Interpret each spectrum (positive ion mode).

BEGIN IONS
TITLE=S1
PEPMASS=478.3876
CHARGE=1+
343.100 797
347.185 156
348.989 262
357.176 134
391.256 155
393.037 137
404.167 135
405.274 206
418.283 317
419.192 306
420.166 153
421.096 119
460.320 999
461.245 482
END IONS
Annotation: Tentative composition C29H52NO4+. Some main peaks are unassigned, so the spectrum may be mixed. It comes off at 32.2 min.

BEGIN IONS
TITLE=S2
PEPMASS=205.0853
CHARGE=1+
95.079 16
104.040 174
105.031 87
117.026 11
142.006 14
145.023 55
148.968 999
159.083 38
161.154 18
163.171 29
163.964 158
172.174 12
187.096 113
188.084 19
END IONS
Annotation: Ion formula C12H13O3+; adduct and structure open. A better scan would help confirm this. Some main peaks are unassigned, so the spectrum may be mixed. It comes off at 31.1 min.

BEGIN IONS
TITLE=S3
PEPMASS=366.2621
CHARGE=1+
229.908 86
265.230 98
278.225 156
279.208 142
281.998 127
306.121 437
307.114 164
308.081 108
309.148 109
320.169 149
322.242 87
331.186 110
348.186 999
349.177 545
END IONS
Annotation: Tentative composition C21H36NO4+. Some main peaks are unassigned, so the spectrum may be mixed. It comes off at 31.9 min.

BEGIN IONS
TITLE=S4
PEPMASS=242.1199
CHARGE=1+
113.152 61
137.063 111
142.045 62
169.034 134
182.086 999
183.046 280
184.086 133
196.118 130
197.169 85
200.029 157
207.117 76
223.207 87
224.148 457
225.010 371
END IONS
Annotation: Tentative composition C12H20NO2S+. A better scan would help confirm this. Some main peaks are unassigned, so the spectrum may be mixed. It comes off at 32.3 min.

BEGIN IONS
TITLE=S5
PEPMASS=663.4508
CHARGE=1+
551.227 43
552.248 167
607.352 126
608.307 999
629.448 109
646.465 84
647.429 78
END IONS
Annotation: Ion formula C42H64O4P+; adduct and structure open. A better scan would help confirm this. Some main peaks are unassigned, so the spectrum may be mixed. It comes off at 31.5 min.

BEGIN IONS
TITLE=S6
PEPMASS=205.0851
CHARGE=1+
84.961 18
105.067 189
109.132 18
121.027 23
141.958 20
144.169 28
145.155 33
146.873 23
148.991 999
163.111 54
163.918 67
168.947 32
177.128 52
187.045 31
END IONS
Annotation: Ion formula C12H13O3+; adduct and structure open. A better scan would help confirm this. Some main peaks are unassigned, so the spectrum may be mixed. It comes off at 32.0 min.

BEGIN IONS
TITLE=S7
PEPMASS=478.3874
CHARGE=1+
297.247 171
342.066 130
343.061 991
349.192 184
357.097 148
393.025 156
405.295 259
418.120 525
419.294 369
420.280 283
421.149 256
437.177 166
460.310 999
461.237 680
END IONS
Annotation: Tentative composition C29H52NO4+. Some main peaks are unassigned, so the spectrum may be mixed. It comes off at 31.8 min.

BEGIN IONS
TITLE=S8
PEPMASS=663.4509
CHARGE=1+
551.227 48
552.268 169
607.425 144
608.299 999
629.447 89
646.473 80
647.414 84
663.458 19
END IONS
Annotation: Ion formula C42H64O4P+; adduct and structure open. A better scan would help confirm this. Some main peaks are unassigned, so the spectrum may be mixed. It comes off at 31.9 min.

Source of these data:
Instrument: LTQ Velos ETD
Method: LC-MS/MS lipidomics, positive mode
Run type: pooled QC
Study: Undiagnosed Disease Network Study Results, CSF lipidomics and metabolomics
